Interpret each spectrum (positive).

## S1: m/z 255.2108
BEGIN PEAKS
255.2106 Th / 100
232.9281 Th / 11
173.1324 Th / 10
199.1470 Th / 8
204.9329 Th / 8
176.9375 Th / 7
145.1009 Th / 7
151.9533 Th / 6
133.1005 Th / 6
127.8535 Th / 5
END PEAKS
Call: Composition C19H27+; not identified further. This scan alone may not settle the call. RT = 4.5 min

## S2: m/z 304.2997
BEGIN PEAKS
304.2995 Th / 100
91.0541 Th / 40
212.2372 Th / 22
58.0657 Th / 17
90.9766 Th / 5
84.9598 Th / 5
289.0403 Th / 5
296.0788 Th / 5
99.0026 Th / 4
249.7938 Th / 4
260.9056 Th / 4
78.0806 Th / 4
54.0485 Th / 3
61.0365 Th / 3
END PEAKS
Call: Benzododecinium, CCCCCCCCCCCC[N+](C)(C)Cc1ccccc1 or a close isomer (C21H38N, [M]+). Class: Benzene and substituted derivatives. This scan alone may not settle the call. Estimated probability 0.92. RT = 6.2 min.
Fragment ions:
  58.0657 = C3H8N+
  91.0541 = C7H7+
  212.2372 = C14H30N+ (C7H8 lost)
  304.2995 = C21H38N+ (precursor)
Possible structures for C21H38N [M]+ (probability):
  Benzododecinium, CCCCCCCCCCCC[N+](C)(C)Cc1ccccc1: 0.92
  other: 0.08

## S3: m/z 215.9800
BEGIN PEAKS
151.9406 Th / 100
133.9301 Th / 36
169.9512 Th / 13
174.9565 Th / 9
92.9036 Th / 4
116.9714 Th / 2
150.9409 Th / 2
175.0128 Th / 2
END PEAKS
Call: Reads as inorganic or metal-containing ion. Estimated probability 0.80. RT = 11.9 min

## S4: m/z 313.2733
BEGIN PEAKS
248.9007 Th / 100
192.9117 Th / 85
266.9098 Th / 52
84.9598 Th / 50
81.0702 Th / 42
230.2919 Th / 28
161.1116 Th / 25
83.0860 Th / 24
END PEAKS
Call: Ion C19H37O3+, likely [M+H]+ of C19H36O3; structure open. Some main peaks are unassigned, so the spectrum may be mixed. RT = 6.7 min

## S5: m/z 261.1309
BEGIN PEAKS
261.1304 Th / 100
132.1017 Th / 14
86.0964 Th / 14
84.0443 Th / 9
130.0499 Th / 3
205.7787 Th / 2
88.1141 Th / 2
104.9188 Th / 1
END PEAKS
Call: By mass alone: 132.1017 C6H14NO2+, 86.0964 C5H12N+, 84.0443 C4H6NO+. Possible markers: 86.0964 (leucine or isoleucine immonium), 84.0443 (glutamate or glutamine fragment). RT = 1.1 min

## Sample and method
Organism or sample type: Homo sapiens
Mass spectrometer: Q Exactive
Material: blood plasma
Clinical group: healthy baseline
Extract: methanol-water (4:1)
Sampling clock time: 8:05
Method: C18 positive mode Q Exactive
Time: Visit1
Study: ONR Primary - Human-Plasma
Keywords: GNPS, metabolomics, sleep, humans
